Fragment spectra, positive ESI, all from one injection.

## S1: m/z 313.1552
(86.097,8.2)(C5H12N+) (103.055,5.8)(C8H7+) (110.071,10.4) (120.081,100.0)(C8H10N+) (121.084,11.3)
(149.059,11.1)(C9H9O2+) (166.088,4.0) (176.081,6.2) (221.103,10.8) (249.097,5.3)
(267.108,6.9)
Call: [M+H]+ of C18H20N2O3; probably Phe-Phe, NC(Cc1ccccc1)C(=O)NC(Cc1ccccc1)C(=O)O or a near isomer. Estimated probability 0.84. Observed at 204 s.
Possible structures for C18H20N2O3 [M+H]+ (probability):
Phe-Phe, NC(Cc1ccccc1)C(=O)NC(Cc1ccccc1)C(=O)O 0.84
other 0.16

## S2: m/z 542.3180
(70.066,11.5)(C4H8N+) (86.096,14.7)(C5H12N+) (102.055,6.2)(C4H8NO2+) (110.071,6.2)(C5H8N3+) (116.070,4.1)(C5H10NO2+)
(136.076,7.0)(C8H10NO+) (143.117,4.7) (151.039,15.0)(C8H7O3+) (155.083,5.3) (171.116,6.2)
(173.092,22.2)(C7H13N2O3+) (183.151,5.7) (185.128,4.4) (189.089,4.1) (201.088,14.9)(C8H13N2O4+)
(215.138,16.7) (217.141,4.1) (227.174,5.6) (229.155,100.0)(C11H21N2O3+) (230.158,9.2)
(255.061,4.2)(C10H11N2O6+) (300.152,6.0)(C8H22N5O7+) (314.171,4.8)(C14H24N3O5+) (413.239,4.3)(C19H33N4O6+)
Call: Tentative composition C25H44N5O8+. This ion alone may not settle the call. Estimated probability 0.83. Observed at 216 s.

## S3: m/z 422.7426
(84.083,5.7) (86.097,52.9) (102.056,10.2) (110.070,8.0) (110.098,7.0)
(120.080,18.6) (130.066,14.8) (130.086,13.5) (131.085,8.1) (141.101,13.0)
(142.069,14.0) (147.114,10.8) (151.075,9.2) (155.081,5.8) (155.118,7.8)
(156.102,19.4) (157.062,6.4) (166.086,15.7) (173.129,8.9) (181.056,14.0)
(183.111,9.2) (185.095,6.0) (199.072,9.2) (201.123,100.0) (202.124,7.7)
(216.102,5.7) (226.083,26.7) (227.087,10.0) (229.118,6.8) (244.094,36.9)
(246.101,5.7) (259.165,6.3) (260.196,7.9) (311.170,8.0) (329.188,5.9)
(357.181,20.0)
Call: Low-mass fragments fit 156.102 C8H14NO2+, 155.118 C8H15N2O+, 155.081 C7H11N2O2+, 130.086 C6H12NO2+, 120.080 C8H10N+, 86.097 C5H12N+. Formula: undetermined. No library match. Observed at 209 s.

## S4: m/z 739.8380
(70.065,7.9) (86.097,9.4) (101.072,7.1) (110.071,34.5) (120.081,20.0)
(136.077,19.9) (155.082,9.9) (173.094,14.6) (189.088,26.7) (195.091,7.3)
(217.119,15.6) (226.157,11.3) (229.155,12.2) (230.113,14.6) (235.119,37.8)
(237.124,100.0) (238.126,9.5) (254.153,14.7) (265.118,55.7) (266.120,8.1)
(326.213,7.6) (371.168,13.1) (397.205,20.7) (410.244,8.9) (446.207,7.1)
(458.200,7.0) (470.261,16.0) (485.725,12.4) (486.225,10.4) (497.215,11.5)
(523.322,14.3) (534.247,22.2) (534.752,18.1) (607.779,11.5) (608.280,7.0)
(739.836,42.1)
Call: Low-mass fragments fit 155.082 C7H11N2O2+, 120.081 C8H10N+, 110.071 C5H8N3+, 86.097 C5H12N+, 70.065 C4H8N+. Formula: undetermined. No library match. Observed at 219 s.

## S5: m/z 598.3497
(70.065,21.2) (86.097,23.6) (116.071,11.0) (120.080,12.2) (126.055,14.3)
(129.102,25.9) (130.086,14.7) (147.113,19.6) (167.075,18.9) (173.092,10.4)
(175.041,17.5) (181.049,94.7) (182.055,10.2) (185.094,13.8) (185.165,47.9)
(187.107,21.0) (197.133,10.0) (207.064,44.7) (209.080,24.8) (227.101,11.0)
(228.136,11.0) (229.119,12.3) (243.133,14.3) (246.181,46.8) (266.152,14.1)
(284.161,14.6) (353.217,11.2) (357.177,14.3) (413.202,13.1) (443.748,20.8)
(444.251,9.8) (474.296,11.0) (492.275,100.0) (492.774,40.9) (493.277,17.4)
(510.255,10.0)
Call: Low-mass fragments fit 130.086 C6H12NO2+, 126.055 C6H8NO2+, 116.071 C5H10NO2+, 86.097 C5H12N+, 70.065 C4H8N+. Formula: undetermined. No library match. Observed at 215 s.

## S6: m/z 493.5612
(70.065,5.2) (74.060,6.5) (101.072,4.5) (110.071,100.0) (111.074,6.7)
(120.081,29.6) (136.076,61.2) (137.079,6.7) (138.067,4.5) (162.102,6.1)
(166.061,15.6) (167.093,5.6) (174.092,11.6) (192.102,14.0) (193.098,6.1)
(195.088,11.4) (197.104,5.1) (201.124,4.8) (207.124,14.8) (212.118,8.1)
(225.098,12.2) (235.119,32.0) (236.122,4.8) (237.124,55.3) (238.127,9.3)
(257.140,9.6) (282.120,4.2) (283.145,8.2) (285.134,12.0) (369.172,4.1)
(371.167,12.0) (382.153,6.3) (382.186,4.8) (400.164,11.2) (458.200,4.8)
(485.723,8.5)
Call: Low-mass fragments fit 167.093 C7H11N4O+, 136.076 C8H10NO+, 120.081 C8H10N+, 110.071 C5H8N3+, 74.060 C3H8NO+, 70.065 C4H8N+. Formula: undetermined. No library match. Observed at 218 s.

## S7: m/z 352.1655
(84.083,6.5) (86.096,12.5)(C5H12N+) (110.070,4.4) (120.081,100.0)(C8H10N+) (121.085,6.0)
(129.102,4.3)(C6H13N2O+) (132.103,7.0) (146.060,8.1)(C9H8NO+) (157.133,5.6) (159.093,4.0)(C10H11N2+)
(166.087,4.7)(C9H12NO2+) (188.070,28.3)(C11H10NO2+) (191.117,8.3)(C11H15N2O+)
Call: [M+H]+ of C20H21N3O3; probably H-phe-trp-oh, NC(Cc1ccccc1)C(=O)NC(Cc1c[nH]c2ccccc12)C(=O)O or a near isomer. Estimated probability 0.87. Observed at 211 s.
Possible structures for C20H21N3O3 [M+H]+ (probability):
H-phe-trp-oh, NC(Cc1ccccc1)C(=O)NC(Cc1c[nH]c2ccccc12)C(=O)O 0.87
other 0.13

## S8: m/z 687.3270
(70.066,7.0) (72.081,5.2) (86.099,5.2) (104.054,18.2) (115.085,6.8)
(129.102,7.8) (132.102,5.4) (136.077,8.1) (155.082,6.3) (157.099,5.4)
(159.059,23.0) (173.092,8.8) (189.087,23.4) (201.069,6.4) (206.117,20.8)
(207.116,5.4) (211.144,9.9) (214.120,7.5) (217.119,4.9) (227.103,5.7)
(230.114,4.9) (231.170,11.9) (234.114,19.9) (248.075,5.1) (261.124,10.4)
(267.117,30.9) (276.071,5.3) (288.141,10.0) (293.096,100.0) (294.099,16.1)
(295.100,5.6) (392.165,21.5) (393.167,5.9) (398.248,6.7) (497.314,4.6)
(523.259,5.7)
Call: Low-mass fragments fit 173.092 C7H13N2O3+, 155.082 C7H11N2O2+, 132.102 C6H14NO2+, 72.081 C4H10N+. Formula: undetermined. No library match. Observed at 206 s.

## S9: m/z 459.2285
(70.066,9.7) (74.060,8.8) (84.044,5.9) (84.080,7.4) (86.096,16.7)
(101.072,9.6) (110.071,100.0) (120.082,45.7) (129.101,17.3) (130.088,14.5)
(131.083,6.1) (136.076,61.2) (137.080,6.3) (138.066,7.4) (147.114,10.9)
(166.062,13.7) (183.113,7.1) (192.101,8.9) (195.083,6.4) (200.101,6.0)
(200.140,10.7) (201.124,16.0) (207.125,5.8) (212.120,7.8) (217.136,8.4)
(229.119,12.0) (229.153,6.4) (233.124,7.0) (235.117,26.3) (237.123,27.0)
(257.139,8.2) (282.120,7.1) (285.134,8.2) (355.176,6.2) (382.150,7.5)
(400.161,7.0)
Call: Low-mass fragments fit 110.071 C5H8N3+, 86.096 C5H12N+, 74.060 C3H8NO+, 70.066 C4H8N+. Formula: undetermined. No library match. Observed at 212 s.

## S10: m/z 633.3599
(70.066,7.6)(C4H8N+) (86.097,13.9)(C5H12N+) (127.087,7.6)(C6H11N2O+) (136.075,21.9)(C6H8N4+•) (143.120,5.8)
(155.081,19.3)(C7H11N2O2+) (169.134,78.3)(C9H17N2O+) (170.138,5.9) (173.092,9.6)(C7H13N2O3+) (189.088,8.8)
(193.099,18.0) (197.128,100.0)(C10H17N2O2+) (198.133,9.1) (199.143,12.6)(C10H19N2O2+) (203.138,6.8)
(217.155,28.7)(C10H21N2O3+) (221.092,16.2)(C11H13N2O3+) (240.173,6.6) (254.149,5.6) (268.168,11.8)
(296.196,38.5)(C13H24N6O2+•) (297.194,7.6) (318.146,44.8)(C16H20N3O4+) (319.149,7.7) (320.159,5.8)
(353.217,9.3)(C16H33O8+) (357.213,17.7)(C16H29N4O5+) (377.221,5.5) (389.219,8.9)(C20H29N4O4+) (413.277,51.8)(C20H37N4O5+)
(414.278,8.2) (417.213,20.5)(C21H29N4O5+) (418.218,8.8) (488.281,11.1) (516.279,11.2)
(517.291,7.1)(C28H41N2O7+)
Call: Likely formula C31H48N6O8 ([M+H]+, ion C31H49N6O8+). Estimated probability 0.88. Observed at 214 s.
Possible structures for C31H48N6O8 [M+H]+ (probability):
CC(C)C(NC(=O)C(NC(=O)C(NC(=O)C1CCCN1C(=O)C(Cc1ccc(O)cc1)NC(=O)CN)C(C)C)C(C)C)C(=O)O (in silico) 0.22
other 0.78

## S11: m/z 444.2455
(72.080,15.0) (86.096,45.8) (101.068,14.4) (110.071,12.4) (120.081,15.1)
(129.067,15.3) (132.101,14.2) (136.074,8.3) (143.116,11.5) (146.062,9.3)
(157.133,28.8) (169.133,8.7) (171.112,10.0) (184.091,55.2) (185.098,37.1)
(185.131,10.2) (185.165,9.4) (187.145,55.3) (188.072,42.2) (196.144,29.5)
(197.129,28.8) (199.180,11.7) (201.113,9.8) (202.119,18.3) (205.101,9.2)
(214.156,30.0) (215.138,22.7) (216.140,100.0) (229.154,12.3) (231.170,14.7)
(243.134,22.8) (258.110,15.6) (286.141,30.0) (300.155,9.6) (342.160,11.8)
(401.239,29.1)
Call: Mass differences fit HNCO to 401.239. Low-mass fragments fit 169.133 C9H17N2O+, 157.133 C8H17N2O+, 120.081 C8H10N+, 86.096 C5H12N+, 72.080 C4H10N+. Formula: undetermined. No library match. Observed at 205 s.

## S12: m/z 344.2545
(70.066,5.0)(C4H8N+) (72.082,14.4)(C4H10N+) (85.028,5.4)(C4H5O2+) (86.096,100.0)(C5H12N+) (87.098,9.0)
(110.071,5.9)(C5H8N3+) (118.088,4.4) (120.083,6.6) (129.102,5.1)(C6H13N2O+) (139.086,4.0)(C7H11N2O+)
(155.082,5.1)(C7H11N2O2+) (185.165,28.0)(C10H21N2O+) (186.170,4.1) (187.144,7.8)(C9H19N2O2+) (199.180,27.0)(C11H23N2O+)
(231.166,5.6)
Call: [M+H]+ of C17H33N3O4; a weak lead is Leu-Ile-Val, CCC(C)C(NC(=O)C(N)CC(C)C)C(=O)NC(C(=O)O)C(C)C or something close to it. Estimated probability 0.51. Observed at 205 s.

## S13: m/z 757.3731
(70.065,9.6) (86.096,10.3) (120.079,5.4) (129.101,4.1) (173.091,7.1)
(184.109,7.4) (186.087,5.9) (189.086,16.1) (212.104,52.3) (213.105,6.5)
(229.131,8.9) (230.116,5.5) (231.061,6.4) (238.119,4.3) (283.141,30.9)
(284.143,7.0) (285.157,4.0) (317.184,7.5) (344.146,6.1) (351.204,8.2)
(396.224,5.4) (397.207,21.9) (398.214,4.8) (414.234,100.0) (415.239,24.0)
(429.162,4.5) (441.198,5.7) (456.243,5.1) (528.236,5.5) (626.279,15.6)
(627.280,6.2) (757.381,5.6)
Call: Low-mass fragments fit 86.096 C5H12N+, 70.065 C4H8N+. Formula: undetermined. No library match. Observed at 209 s.

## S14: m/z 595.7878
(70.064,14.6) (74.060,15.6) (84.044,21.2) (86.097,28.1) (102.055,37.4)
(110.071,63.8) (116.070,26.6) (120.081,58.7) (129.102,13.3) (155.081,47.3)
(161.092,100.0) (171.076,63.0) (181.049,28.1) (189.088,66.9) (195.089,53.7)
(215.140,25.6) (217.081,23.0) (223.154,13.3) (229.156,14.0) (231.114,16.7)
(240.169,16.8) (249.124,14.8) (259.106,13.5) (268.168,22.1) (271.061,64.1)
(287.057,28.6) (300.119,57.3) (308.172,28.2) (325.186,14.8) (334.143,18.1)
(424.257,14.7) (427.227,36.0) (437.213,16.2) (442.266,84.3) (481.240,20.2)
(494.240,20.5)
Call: Low-mass fragments fit 171.076 C7H11N2O3+, 161.092 C6H13N2O3+, 155.081 C7H11N2O2+, 129.102 C6H13N2O+, 120.081 C8H10N+, 116.070 C5H10NO2+, 110.071 C5H8N3+, 102.055 C4H8NO2+, 86.097 C5H12N+, 84.044 C4H6NO+, 74.060 C3H8NO+. Formula: undetermined. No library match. Observed at 212 s.

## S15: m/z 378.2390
(72.082,23.3) (86.097,100.0)(C5H12N+) (110.073,7.8) (120.081,32.1)(C8H10N+) (126.022,7.7)
(130.066,7.8) (157.075,6.3)(C10H9N2+) (166.088,12.0) (172.116,14.8) (173.093,9.6)(C7H13N2O3+)
(173.132,7.1)(C13H17+) (183.089,7.6) (184.080,5.9) (185.166,65.9)(C10H21N2O+) (186.165,12.7)
(195.071,5.6) (201.125,11.9)(C9H17N2O3+) (213.159,9.4)(C11H21N2O2+) (215.140,11.5)(C10H19N2O3+) (217.092,9.5)
(217.136,20.6) (219.153,7.5) (228.093,9.2) (229.096,17.5) (238.176,6.6)(C9H24N3O4+)
(241.079,5.3) (255.067,10.7) (256.192,10.8)(C14H26NO3+) (257.102,7.6) (279.173,6.4)
(300.106,7.3) (324.125,5.7) (354.166,5.5) (360.112,13.6)
Call: Likely formula C20H31N3O4 ([M+H]+, ion C20H32N3O4+). A better scan would help confirm this. Estimated probability 0.93. Observed at 212 s.
Possible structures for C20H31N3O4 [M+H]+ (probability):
Phe-Val-Ile, CCC(C)C(NC(=O)C(NC(=O)C(N)Cc1ccccc1)C(C)C)C(=O)O 0.05
Phe-Leu-Val, CC(C)CC(NC(=O)C(N)Cc1ccccc1)C(=O)NC(C(=O)O)C(C)C 0.04
Phe-Ile-Val, CCC(C)C(NC(=O)C(N)Cc1ccccc1)C(=O)NC(C(=O)O)C(C)C 0.04
other 0.87

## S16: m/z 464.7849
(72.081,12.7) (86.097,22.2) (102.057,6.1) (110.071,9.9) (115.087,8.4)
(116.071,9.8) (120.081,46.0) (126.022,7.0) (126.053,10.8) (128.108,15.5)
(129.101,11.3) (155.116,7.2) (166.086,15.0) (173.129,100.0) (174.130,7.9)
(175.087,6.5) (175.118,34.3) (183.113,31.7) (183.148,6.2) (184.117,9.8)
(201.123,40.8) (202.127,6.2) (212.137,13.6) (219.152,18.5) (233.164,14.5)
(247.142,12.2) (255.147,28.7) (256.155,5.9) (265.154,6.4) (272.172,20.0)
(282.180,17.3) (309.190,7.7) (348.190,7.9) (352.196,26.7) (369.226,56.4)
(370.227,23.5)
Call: Low-mass fragments fit 173.129 C8H17N2O2+, 128.108 C7H14NO+, 120.081 C8H10N+, 116.071 C5H10NO2+, 110.071 C5H8N3+, 86.097 C5H12N+, 72.081 C4H10N+. Formula: undetermined. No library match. Observed at 207 s.

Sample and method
Source: Acinonyx jubatus
Acquired on: maXis
Preparation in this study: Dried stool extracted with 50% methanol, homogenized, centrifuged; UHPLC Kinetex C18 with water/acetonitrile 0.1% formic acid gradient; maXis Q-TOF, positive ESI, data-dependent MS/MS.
Sample metadata: material: feces; health: healthy; treatment: pre-transition diet
Data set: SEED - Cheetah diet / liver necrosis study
